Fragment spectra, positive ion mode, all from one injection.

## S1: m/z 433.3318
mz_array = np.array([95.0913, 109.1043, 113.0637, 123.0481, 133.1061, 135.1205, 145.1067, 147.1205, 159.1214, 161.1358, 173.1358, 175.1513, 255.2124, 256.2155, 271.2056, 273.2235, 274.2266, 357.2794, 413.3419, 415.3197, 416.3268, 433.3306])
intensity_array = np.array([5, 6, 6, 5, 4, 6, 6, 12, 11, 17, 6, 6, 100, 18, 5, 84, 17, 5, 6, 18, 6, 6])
label = ["", "", "", "", "", "", "", "", "", "", "C13H17+", "", "C19H27+", "", "", "C19H29O+", "", "C24H37O2+ (C3H8O2 lost)", "", "", "", "C27H45O4+ (precursor)"]
Result: Best ion formula, uncertain: C27H45O4+. A better scan would help confirm this. It comes off at 430 s.
Ranked candidates for C27H44O4 [M+H]+: CC1COC(C2(O)OC3CC4C5CCC6CC(O)CCC6(C)C5CCC4(C)C3C2C)C1, p=0.15; CC1COC2(OC3CC4C5CCC6CC(O)CCC6(C)C5CCC4(C)C3C2C)C(O)C1, p=0.03; Barbourgenin, CC1C2C(CC3C4CCC5CC(O)CCC5(C)C4CCC32C)OC12CCC(CO)CO2, p=0.03; other, p=0.79

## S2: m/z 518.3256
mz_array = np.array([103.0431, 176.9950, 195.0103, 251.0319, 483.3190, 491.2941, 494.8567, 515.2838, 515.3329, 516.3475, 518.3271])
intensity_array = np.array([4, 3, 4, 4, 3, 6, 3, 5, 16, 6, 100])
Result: Best ion formula, uncertain: C26H49NO7P+. A better scan would help confirm this. It comes off at 431 s.

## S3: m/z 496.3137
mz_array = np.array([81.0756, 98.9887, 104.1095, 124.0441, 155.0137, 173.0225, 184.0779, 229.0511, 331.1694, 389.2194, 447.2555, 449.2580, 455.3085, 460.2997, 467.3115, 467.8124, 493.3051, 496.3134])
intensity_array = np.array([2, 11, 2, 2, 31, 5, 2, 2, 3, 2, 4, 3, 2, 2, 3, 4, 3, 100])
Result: Best ion formula, uncertain: C24H48O8P+. What was isolated is the M+1 isotope of that ion. It comes off at 432 s.

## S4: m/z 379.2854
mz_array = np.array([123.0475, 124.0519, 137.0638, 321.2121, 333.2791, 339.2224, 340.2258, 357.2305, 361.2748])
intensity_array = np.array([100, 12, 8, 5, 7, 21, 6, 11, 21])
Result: Likely formula C23H38O4 ([M+H]+, ion C23H39O4+). Some main peaks are unassigned, so the spectrum may be mixed. It comes off at 433 s.

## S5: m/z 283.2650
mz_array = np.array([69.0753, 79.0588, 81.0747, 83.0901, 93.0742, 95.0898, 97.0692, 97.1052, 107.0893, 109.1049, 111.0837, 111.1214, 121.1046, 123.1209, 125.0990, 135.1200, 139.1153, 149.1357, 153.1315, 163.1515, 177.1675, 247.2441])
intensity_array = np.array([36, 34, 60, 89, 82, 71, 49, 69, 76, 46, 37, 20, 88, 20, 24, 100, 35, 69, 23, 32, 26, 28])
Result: Neutral losses: 2 H2O to 247.2441. Formula: undetermined. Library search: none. It comes off at 434 s.

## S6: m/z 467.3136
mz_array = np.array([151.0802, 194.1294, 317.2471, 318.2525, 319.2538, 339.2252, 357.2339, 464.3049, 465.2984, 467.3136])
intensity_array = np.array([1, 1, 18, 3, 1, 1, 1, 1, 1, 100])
label = ["", "", "C19H34NaO2+", "", "", "", "", "", "", "C28H44NaO4+ (precursor)"]
Result: Best ion formula, uncertain: C28H44NaO4+. A better scan would help confirm this. It comes off at 435 s.

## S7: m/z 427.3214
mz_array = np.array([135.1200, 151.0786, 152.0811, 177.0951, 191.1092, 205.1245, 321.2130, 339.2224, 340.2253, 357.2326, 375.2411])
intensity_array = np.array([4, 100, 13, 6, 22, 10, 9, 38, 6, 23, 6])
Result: Likely formula C28H42O3 ([M+H]+, ion C28H43O3+). Some main peaks are unassigned, so the spectrum may be mixed. It comes off at 435 s.

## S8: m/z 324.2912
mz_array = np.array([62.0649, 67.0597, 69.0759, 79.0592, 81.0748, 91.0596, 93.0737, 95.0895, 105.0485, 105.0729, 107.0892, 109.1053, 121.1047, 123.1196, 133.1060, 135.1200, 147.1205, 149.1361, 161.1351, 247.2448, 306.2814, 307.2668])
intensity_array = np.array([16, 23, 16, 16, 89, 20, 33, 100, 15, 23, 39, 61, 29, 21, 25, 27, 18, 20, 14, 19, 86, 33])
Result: Best ion formula, uncertain: C20H38NO2+. A better scan would help confirm this. Some main peaks are unassigned, so the spectrum may be mixed. It comes off at 436 s.

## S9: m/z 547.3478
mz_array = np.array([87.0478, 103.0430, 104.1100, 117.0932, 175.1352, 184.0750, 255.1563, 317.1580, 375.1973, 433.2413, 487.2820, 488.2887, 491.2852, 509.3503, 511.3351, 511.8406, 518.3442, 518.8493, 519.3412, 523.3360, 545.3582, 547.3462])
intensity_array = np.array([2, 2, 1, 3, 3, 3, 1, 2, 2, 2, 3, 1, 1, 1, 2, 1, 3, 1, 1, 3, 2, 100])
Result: Neutral losses: C4H8 to 491.2852. Formula: undetermined. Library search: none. It comes off at 442 s.

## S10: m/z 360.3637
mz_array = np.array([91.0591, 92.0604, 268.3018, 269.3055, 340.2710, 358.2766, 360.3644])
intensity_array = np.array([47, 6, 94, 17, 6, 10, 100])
label = ["", "", "C18H38N+ (C7H8 lost)", "", "", "", "C25H46N+ (precursor)"]
Result: Tentatively Cetalkonium, CCCCCCCCCCCCCCCC[N+](C)(C)Cc1ccccc1 or a related isomer (C25H46N, [M]+). A better scan would help confirm this. It comes off at 459 s.
Ranked candidates for C25H46N [M]+: Cetalkonium, CCCCCCCCCCCCCCCC[N+](C)(C)Cc1ccccc1, p=0.51; other, p=0.49

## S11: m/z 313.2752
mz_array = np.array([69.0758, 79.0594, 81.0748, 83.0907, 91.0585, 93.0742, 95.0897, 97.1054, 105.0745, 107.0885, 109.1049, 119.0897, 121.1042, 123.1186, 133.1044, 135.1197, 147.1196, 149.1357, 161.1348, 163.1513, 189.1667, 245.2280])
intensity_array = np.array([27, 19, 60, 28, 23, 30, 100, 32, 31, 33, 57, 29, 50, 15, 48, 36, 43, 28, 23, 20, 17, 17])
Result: Best ion formula, uncertain: C19H37O3+. A better scan would help confirm this. Some main peaks are unassigned, so the spectrum may be mixed. It comes off at 462 s.

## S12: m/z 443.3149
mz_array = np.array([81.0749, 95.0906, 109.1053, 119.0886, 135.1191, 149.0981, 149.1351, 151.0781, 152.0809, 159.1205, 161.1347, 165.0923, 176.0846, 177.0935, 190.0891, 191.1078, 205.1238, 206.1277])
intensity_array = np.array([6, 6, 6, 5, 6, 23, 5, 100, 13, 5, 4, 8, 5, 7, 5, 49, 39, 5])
label = ["", "", "", "", "C10H15+", "C10H13O+", "C11H17+", "C9H11O2+", "", "", "C12H17+", "C10H13O2+", "", "C11H13O2+", "", "C12H15O2+", "C13H17O2+", ""]
Result: Tentatively CC(=CCCC1(C)CCc2c(C)c(O)cc(C)c2O1)CCC=C(C)CCCC(C)C(=O)O or a related isomer (C28H42O4, [M+H]+). It comes off at 473 s.
Ranked candidates for C28H42O4 [M+H]+: CC(=CCCC1(C)CCc2c(C)c(O)cc(C)c2O1)CCC=C(C)CCCC(C)C(=O)O, p=0.08; COc1cc(C)c2c(c1)CCC(C)(CCC=C(C)CCC=C(C)CCCC(C)C(=O)O)O2, p=0.08; CC(=CCCC1(C)CCc2cc(O)c(C)c(C)c2O1)CCC=C(C)CCCC(C)C(=O)O (in silico), p=0.07; COC(=O)C(C)CCCC(C)=CCCC(C)=CCCC1(C)CCc2cc(O)cc(C)c2O1, p=0.04; other, p=0.73

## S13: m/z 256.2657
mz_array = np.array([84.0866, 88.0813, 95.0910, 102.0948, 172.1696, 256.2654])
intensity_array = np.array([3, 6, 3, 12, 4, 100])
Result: Likely formula C16H33NO ([M+H]+, ion C16H34NO+). It comes off at 474 s.

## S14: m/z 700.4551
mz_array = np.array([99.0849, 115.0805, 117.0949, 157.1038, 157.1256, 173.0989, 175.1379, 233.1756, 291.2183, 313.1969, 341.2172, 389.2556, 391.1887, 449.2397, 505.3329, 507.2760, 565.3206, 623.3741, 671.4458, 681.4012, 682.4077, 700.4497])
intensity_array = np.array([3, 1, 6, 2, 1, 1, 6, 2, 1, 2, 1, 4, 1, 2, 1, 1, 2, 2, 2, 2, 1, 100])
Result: Formula: undetermined. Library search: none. It comes off at 476 s.

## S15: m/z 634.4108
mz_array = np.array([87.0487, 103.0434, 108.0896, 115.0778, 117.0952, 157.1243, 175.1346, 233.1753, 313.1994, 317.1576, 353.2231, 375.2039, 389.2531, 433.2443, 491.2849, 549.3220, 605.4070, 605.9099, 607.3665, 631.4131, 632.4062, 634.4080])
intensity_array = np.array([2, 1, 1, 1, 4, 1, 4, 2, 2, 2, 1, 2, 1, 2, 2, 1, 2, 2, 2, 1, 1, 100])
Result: Formula: undetermined. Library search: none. It comes off at 479 s.

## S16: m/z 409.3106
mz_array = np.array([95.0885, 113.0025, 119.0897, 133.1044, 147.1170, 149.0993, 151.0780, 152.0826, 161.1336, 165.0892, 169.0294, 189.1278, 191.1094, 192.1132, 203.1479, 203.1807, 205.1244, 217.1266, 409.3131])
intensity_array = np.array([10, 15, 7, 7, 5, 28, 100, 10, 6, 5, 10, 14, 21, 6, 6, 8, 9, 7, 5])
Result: Tentative formulas, best first: C20H45N2O4S+, score 0.08. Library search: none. It comes off at 481 s.

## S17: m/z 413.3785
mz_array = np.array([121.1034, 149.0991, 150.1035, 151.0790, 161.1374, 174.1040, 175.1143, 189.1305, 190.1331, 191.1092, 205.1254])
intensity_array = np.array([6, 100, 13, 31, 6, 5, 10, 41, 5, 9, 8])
label = ["C9H13+", "C10H13O+", "", "", "", "", "C12H15O+", "C13H17O+", "", "", ""]
Result: Tentatively alpha-Tocopherol, Cc1c(C)c2c(c(C)c1O)CCC(C)(CCCC(C)CCCC(C)CCCC(C)C)O2 or a related isomer (C29H50O2, [M+H-H2O]+). Likely class: Prenol lipids. It comes off at 482 s.
Ranked candidates: alpha-Tocopherol, Cc1c(C)c2c(c(C)c1O)CCC(C)(CCCC(C)CCCC(C)CCCC(C)C)O2 as [M+H-H2O]+, p=0.59; 2,5,7,8-tetramethyl-2-(4,8,12-trimethyltridecyl)chromene, Cc1cc(C)c2c(c1C)OC(C)(CCCC(C)CCCC(C)CCCC(C)C)C=C2 as [M+H]+ (in silico), p=0.04; 2-hexadecyl-2,5,7,8-tetramethyl-3,4-dihydrochromen-6-ol, CCCCCCCCCCCCCCCCC1(C)CCc2c(C)c(O)c(C)c(C)c2O1 as [M+H-H2O]+, p=0.03; Cc1cc(C)c2c(c1C)OC(C)(CCCC(C)CCCC(C)CCCC(C)C)C(O)C2 as [M+H-H2O]+, p=0.03; Cc1c(C)c2c(c(C)c1O)CC(C)(CCCC(C)CCCC(C)CCCC(C)C)OC2 as [M+H-H2O]+, p=0.03; other, p=0.28

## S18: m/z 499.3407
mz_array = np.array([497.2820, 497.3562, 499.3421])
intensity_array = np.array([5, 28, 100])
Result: Best ion formula, uncertain: C29H48NaO5+. A better scan would help confirm this. It comes off at 488 s.

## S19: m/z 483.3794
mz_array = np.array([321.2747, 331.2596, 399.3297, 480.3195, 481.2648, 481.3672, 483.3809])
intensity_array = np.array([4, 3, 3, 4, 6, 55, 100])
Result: Best ion formula, uncertain: C30H52NaO3+. A better scan would help confirm this. It comes off at 489 s.

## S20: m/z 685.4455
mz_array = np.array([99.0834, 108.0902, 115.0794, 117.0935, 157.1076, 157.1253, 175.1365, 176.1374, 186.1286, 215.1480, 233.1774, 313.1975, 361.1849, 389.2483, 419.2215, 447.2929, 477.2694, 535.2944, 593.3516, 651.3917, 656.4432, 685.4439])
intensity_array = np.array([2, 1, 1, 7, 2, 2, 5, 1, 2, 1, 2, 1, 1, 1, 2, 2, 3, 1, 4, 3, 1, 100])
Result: Formula: undetermined. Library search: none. It comes off at 489 s.

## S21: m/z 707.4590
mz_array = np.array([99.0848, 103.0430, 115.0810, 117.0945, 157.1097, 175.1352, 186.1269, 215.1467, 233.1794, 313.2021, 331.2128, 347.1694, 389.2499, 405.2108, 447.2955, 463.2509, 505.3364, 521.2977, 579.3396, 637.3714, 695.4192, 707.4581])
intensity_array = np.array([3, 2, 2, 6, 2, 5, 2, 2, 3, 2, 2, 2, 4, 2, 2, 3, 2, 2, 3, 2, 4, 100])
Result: Best ion formula, uncertain: C34H68NaO13+. A better scan would help confirm this. It comes off at 489 s.

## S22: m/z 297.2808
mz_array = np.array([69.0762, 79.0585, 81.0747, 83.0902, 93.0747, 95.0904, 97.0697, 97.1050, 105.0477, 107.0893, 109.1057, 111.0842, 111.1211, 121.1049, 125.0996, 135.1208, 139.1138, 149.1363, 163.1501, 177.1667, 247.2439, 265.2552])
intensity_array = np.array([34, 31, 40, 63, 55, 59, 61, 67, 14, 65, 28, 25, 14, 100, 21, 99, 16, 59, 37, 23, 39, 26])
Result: Neutral losses: CH4O to 265.2552. Formula: undetermined. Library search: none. It comes off at 490 s.

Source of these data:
Sample origin: Mus musculus
Instrument: impact
Sample metadata: material: feces; health: Chagas disease (infected); method: LC-MS C18 positive ESI, maXis Impact; treatment: Trypanosoma cruzi infection (CL+Luc); time: day 64 post-infection; extract: 50% methanol; infection phase: post; latitude and longitude as deposited: 32.84 N, 117.26 W
